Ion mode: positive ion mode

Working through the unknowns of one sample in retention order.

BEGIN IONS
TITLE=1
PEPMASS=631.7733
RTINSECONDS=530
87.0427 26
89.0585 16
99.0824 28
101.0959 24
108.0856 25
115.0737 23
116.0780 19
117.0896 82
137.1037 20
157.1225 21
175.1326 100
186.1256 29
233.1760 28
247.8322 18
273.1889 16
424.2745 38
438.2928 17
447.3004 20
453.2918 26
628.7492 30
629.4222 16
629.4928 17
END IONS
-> Fragments with one fitting formula: 157.1225 C9H17O2+, 101.0959 C6H13O+. No formula scored well. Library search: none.

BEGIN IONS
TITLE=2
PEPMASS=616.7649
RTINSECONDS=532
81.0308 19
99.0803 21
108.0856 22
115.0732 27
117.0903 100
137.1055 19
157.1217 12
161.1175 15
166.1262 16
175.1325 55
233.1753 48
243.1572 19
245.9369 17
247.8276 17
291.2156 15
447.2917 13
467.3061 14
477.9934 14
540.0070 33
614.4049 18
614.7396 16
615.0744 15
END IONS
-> Reads as inorganic or metal-containing ion. This scan alone may not settle the call. (p = 0.67)

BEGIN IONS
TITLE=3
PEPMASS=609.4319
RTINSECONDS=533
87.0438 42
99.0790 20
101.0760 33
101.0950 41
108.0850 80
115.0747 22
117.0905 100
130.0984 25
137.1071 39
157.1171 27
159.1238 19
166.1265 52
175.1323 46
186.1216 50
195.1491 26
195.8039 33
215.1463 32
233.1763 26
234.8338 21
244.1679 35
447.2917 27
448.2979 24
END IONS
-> Fragments with one fitting formula: 159.1238 C6H15N4O+, 137.1071 C8H13N2+, 87.0438 C4H7O2+. No formula scored well. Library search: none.

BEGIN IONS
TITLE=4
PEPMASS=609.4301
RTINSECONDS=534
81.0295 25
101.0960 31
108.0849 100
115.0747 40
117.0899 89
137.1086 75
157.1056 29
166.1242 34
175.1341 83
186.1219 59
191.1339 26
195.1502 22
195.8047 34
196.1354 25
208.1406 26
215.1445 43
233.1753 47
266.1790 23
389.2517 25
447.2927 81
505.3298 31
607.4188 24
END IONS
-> Fragments with one fitting formula: 101.0960 C6H13O+. No formula scored well. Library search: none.

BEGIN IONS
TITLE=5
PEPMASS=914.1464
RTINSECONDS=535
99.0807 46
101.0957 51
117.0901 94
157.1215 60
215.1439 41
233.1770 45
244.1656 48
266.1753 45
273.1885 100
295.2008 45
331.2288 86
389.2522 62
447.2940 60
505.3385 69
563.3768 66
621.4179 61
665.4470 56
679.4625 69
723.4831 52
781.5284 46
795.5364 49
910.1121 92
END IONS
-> Fragments with one fitting formula: 101.0957 C6H13O+, 99.0807 C6H11O+. No formula scored well. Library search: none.

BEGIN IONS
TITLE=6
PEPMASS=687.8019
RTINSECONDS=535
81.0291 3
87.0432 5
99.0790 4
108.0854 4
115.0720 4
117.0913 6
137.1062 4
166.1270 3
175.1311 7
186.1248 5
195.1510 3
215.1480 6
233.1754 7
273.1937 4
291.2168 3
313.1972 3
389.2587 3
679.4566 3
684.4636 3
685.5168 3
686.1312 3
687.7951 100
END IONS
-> Fragments with one fitting formula: 117.0913 C6H13O2+, 87.0432 C4H7O2+. No formula scored well. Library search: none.

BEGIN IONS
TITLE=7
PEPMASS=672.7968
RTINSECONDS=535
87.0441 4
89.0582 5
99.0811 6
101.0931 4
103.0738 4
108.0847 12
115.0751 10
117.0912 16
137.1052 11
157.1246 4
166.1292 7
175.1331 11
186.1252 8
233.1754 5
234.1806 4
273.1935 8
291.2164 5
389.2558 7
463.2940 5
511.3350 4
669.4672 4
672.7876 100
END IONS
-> Fragments with one fitting formula: 117.0912 C6H13O2+, 115.0751 C6H11O2+, 87.0441 C4H7O2+. No formula scored well. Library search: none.

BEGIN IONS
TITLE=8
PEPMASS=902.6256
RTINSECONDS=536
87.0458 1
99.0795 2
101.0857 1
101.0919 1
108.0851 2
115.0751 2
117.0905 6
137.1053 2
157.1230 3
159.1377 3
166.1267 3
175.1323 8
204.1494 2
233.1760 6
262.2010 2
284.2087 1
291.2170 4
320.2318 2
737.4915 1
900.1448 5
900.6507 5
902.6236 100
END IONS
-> Fragments with one fitting formula: 159.1377 C9H19O2+, 115.0751 C6H11O2+. No formula scored well. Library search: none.

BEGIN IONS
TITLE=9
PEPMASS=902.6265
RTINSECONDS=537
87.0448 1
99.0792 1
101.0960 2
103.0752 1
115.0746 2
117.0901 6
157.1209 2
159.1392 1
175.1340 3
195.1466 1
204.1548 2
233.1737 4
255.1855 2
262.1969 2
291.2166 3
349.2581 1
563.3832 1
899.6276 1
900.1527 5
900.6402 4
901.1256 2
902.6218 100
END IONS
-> Fragments with one fitting formula: 103.0752 C5H11O2+, 101.0960 C6H13O+. No formula scored well. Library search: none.

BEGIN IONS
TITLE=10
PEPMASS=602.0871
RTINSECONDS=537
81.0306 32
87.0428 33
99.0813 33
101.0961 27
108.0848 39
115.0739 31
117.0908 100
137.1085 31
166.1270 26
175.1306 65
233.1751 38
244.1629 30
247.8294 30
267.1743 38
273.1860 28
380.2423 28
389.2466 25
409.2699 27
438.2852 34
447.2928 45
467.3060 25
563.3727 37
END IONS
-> Fragments with one fitting formula: 117.0908 C6H13O2+, 101.0961 C6H13O+. No formula scored well. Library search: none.

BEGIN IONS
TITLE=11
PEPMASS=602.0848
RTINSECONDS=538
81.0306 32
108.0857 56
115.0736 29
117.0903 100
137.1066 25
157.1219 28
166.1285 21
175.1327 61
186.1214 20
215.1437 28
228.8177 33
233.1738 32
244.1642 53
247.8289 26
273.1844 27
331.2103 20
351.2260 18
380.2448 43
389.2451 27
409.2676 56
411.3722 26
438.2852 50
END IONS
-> Fragments with one fitting formula: 157.1219 C9H17O2+, 137.1066 C8H13N2+. No formula scored well. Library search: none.

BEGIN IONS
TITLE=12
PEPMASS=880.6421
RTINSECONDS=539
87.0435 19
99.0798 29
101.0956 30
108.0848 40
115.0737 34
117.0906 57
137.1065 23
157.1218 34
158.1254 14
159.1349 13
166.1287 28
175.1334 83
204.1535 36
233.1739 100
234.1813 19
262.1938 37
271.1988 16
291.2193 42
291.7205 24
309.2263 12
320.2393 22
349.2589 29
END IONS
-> Fragments with one fitting formula: 137.1065 C8H13N2+, 117.0906 C6H13O2+, 87.0435 C4H7O2+. No formula scored well. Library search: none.

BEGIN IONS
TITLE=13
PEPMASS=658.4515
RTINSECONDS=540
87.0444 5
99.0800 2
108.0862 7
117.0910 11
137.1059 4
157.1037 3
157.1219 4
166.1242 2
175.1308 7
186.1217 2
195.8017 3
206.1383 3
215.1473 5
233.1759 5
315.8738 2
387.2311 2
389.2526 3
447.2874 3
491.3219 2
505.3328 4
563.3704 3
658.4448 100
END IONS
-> Fragments with one fitting formula: 157.1219 C9H17O2+, 117.0910 C6H13O2+, 87.0444 C4H7O2+. No formula scored well. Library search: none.

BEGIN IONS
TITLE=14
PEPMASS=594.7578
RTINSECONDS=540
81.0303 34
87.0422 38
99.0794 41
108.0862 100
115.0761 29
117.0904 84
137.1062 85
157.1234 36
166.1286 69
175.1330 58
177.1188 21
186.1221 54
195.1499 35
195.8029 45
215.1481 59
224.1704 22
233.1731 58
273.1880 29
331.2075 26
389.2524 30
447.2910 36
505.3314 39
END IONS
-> No formula scored well. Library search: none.

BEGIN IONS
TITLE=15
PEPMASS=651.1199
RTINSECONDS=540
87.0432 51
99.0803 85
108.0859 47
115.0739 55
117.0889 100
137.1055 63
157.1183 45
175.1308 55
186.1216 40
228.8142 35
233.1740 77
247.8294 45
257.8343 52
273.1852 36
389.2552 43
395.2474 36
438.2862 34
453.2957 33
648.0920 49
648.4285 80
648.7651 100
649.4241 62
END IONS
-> Fragments with one fitting formula: 99.0803 C6H11O+, 87.0432 C4H7O2+. No formula scored well. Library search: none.

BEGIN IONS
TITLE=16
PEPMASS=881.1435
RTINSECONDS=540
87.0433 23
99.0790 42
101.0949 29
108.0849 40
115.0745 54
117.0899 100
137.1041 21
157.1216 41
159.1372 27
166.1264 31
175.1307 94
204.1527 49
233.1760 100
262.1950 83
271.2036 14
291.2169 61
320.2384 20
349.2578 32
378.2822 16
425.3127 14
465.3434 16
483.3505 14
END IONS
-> Fragments with one fitting formula: 87.0433 C4H7O2+. No formula scored well. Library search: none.

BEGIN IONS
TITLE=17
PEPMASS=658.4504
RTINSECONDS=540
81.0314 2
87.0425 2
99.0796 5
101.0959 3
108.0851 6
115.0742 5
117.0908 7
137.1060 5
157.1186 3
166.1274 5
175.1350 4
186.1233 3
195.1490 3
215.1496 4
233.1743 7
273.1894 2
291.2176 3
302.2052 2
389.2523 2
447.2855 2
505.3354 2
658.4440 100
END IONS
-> Fragments with one fitting formula: 117.0908 C6H13O2+, 101.0959 C6H13O+. No formula scored well. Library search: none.

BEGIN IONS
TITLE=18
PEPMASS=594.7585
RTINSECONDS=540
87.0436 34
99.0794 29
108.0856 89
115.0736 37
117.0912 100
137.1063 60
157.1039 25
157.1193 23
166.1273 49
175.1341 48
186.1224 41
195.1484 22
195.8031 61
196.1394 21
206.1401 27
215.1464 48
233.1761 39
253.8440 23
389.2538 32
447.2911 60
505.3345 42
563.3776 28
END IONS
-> Fragments with one fitting formula: 117.0912 C6H13O2+, 87.0436 C4H7O2+. No formula scored well. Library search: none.

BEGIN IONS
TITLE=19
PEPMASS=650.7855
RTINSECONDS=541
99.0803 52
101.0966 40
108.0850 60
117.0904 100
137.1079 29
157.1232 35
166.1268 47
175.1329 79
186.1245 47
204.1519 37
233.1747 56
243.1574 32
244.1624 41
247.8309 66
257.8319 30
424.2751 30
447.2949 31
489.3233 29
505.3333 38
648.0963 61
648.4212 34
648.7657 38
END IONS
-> Fragments with one fitting formula: 101.0966 C6H13O+, 99.0803 C6H11O+. No formula scored well. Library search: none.

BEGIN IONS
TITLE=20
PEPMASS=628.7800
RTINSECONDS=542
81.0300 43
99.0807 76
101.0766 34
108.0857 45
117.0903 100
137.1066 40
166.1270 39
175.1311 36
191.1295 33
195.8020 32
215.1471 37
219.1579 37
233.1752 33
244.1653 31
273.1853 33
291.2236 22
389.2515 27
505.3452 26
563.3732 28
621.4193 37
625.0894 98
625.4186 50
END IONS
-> Fragments with one fitting formula: 137.1066 C8H13N2+, 99.0807 C6H11O+. No formula scored well. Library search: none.

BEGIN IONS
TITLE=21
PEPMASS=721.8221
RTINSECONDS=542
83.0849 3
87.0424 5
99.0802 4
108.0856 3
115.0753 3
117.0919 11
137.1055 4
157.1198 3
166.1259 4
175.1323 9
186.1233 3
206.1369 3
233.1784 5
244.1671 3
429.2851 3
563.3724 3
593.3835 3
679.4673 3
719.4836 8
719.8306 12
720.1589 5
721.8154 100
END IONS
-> Fragments with one fitting formula: 115.0753 C6H11O2+, 99.0802 C6H11O+, 83.0849 C6H11+. No formula scored well. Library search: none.

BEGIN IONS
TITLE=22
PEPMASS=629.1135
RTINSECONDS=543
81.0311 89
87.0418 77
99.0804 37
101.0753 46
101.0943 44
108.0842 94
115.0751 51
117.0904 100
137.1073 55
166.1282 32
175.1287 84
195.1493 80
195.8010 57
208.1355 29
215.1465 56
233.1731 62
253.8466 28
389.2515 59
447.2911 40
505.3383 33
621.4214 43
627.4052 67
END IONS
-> Fragments with one fitting formula: 137.1073 C8H13N2+, 115.0751 C6H11O2+, 99.0804 C6H11O+. No formula scored well. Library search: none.
